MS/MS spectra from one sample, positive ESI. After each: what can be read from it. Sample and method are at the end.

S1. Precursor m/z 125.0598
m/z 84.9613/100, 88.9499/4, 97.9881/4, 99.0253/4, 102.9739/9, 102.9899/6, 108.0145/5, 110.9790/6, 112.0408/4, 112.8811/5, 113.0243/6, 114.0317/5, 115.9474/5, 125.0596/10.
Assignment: Ion formula probably C7H9O2+. The call may need more than this one scan. Much of the strong signal is not assigned to this ion. Retention 198 s.

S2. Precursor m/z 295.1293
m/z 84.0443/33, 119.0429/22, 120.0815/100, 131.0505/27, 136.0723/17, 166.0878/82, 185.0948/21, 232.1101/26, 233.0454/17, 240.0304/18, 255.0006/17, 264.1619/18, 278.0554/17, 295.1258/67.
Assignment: Losses from the precursor: C5H7NO3 to 166.0878. Low-mass fragments fit 120.0815 C8H10N+, 84.0443 C4H6NO+. Commonly read as 120.0815 (phenylalanine immonium), 84.0443 (glutamate or glutamine fragment), though other structures fit. Retention 201 s.

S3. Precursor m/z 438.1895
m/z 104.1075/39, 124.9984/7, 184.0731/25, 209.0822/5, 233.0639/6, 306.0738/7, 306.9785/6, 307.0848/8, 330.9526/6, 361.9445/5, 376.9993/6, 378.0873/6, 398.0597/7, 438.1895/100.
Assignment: Low-mass fragments fit 104.1075 C5H14NO+. Commonly read as 104.1075 (choline), though other structures fit. Retention 202 s.

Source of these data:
Organism or sample type: Mus musculus
MS platform: maXis 4G
Setting: germ-free
Extract: methanol
Dose: undiluted
Material: portal vein blood plasma
Data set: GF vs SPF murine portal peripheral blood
